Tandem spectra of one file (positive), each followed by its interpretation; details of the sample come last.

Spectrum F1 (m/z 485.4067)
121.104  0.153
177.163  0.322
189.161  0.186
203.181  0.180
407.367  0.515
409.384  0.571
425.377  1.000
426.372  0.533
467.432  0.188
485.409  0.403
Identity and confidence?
Ranked ion formulas (unconfirmed): C31H53N2O2+ (68% of fragment height). RT 16.1 min.

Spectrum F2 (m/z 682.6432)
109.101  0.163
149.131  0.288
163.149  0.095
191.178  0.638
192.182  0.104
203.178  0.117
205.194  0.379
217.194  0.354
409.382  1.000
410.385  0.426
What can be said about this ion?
Tentative composition C46H84NO2+. This scan alone may not settle the call. RT 16.2 min.

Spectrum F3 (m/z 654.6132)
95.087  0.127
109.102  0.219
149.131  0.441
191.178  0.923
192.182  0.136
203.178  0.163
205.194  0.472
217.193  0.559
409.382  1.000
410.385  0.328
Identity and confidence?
Ranked ion formulas (unconfirmed): C39H80N3O4+ (93% of fragment height). If C39H80N3O4+: assigned ions: 409.382 C25H49N2O2+, 205.194 C15H25+, 203.178 C15H23+, 191.178 C14H23+, 149.131 C11H17+, 109.102 C8H13+. RT 16.2 min.

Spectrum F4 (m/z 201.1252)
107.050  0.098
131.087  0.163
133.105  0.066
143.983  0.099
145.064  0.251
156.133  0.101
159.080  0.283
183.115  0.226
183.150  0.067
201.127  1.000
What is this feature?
Ranked ion formulas (unconfirmed): C14H17O+ (39% of fragment height). If C14H17O+: assigned ions: 183.115 C14H15+, 159.080 C11H11O+, 145.064 C10H9O+, 107.050 C7H7O+. Losses from the precursor: H2O to 183.115, C4H8 to 145.064. RT 16.5 min.

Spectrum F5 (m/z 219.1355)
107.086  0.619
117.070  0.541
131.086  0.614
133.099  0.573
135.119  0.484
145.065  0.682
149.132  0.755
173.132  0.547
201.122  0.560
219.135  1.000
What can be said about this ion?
Ranked ion formulas (unconfirmed): C14H19O2+ (77% of fragment height). By mass alone: 107.086 C8H11+. RT 16.6 min.

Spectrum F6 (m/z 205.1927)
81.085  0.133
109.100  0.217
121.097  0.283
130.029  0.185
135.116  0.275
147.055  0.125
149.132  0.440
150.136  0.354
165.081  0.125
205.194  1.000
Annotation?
Tentative composition C15H25+. This scan alone may not settle the call. RT 16.6 min.

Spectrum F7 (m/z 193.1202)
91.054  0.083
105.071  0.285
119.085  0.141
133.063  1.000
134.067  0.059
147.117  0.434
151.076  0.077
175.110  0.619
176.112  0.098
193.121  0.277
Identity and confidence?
Ranked ion formulas (unconfirmed): C12H17O2+ (76% of fragment height). If C12H17O2+: fragment formulas: 175.110 C12H15O+, 147.117 C11H15+, 133.063 C9H9O+, 119.085 C9H11+, 105.071 C8H9+, 91.054 C7H7+. Losses from the precursor: H2O to 175.110. RT 16.7 min.

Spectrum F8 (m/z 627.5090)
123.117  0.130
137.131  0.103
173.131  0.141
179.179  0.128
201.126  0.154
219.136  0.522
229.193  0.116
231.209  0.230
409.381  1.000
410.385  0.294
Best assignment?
Likely formula C42H68O2 ([M+Na]+, ion C42H68NaO2+). This ion alone may not settle the call. RT 16.8 min.

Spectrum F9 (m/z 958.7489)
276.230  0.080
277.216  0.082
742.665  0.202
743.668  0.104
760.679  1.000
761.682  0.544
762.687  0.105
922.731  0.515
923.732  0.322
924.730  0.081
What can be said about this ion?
Tentative composition C54H104NO12+. RT 16.9 min.

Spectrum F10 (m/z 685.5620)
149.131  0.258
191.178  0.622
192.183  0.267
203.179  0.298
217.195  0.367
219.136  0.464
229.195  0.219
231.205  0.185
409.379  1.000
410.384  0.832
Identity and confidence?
Unassigned. RT 17.0 min.

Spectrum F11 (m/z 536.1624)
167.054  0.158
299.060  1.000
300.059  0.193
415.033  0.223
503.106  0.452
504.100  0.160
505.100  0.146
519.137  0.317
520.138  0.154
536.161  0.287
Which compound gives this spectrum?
Likely siloxane background ion. RT 17.1 min.

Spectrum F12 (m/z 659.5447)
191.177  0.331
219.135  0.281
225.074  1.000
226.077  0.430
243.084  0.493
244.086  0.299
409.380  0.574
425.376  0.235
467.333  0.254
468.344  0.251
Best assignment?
Unassigned. RT 17.1 min.

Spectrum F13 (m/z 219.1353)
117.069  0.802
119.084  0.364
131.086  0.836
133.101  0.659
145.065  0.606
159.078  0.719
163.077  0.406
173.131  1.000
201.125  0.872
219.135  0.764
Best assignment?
Ranked ion formulas (unconfirmed): C14H19O2+ (81% of fragment height). If C14H19O2+: assigned ions: 201.125 C14H17O+, 173.131 C13H17+, 159.078 C11H11O+, 133.101 C10H13+, 131.086 C10H11+, 117.069 C9H9+. Losses from the precursor: H2O to 201.125, CH2O2 to 173.131. RT 17.2 min.

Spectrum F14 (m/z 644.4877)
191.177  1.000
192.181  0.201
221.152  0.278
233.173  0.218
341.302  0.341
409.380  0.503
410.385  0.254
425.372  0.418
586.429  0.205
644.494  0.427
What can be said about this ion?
Unknown. RT 17.4 min.

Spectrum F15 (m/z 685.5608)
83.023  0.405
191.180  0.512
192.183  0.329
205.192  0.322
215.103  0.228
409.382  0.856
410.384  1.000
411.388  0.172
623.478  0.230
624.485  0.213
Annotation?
By mass alone: 83.023 C3H3N2O+. RT 17.4 min.

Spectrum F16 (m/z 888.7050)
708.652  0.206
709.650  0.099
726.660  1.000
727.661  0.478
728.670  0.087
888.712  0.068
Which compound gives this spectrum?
Tentatively the lipid HexCer 44:1;O5 (C50H97NO11, [M+H]+). This scan alone may not settle the call. RT 17.4 min.

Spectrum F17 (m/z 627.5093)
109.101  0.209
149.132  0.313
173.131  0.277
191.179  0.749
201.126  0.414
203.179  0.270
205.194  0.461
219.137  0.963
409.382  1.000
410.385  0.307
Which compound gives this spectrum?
Tentative composition C39H67N2O4+. This ion alone may not settle the call. RT 17.7 min.

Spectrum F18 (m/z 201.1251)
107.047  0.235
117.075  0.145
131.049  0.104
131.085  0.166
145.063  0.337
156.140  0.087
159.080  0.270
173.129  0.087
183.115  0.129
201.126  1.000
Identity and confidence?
Losses from the precursor: H2O to 183.115, CO to 173.129, C4H8 to 145.063. RT 17.7 min.

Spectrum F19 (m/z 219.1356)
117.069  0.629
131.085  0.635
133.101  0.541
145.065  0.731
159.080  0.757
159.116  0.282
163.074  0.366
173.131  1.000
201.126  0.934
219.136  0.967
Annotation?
Ranked ion formulas (unconfirmed): C14H19O2+ (97% of fragment height). If C14H19O2+: fragments: 201.126 C14H17O+, 173.131 C13H17+. Losses from the precursor: H2O to 201.126, CH2O2 to 173.131, C4H8 to 163.074. RT 17.8 min.

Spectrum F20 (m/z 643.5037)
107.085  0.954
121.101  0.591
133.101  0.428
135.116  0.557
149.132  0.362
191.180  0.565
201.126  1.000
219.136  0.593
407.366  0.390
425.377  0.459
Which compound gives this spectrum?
Ranked ion formulas (unconfirmed): C39H67N2O5+ (100% of fragment height). RT 18.5 min.

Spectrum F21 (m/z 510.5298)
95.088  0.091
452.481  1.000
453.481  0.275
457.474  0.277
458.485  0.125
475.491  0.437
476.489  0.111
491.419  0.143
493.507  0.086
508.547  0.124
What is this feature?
Ranked ion formulas (unconfirmed): C33H68NO2+ (53% of fragment height). Losses from the precursor: H2O + NH3 to 475.491. RT 18.6 min.

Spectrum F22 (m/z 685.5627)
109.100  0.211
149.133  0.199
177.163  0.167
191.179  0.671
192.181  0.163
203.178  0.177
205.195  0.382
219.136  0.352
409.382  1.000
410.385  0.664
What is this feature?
By mass alone: 149.133 C11H17+. RT 18.7 min.

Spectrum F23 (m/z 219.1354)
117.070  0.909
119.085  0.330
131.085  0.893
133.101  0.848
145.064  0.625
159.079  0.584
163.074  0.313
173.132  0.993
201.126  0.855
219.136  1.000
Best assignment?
Tentative composition C14H19O2+. This scan alone may not settle the call. RT 18.9 min.

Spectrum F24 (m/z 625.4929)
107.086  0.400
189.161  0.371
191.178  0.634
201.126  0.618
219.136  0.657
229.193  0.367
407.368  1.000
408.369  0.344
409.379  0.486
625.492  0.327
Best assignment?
By mass alone: 107.086 C8H11+. RT 19.0 min.

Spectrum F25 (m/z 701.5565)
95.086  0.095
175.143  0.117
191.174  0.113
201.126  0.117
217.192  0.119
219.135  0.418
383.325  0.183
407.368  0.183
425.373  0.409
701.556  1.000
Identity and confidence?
By mass alone: 95.086 C7H11+. RT 19.7 min.

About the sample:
Organism or sample type: Euphorbia fiherenensis
Instrument: Maxis II q-TOF
Preparation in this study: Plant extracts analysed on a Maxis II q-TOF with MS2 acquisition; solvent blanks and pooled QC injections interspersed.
Material: trunk
Title: Various plant parts
Accession: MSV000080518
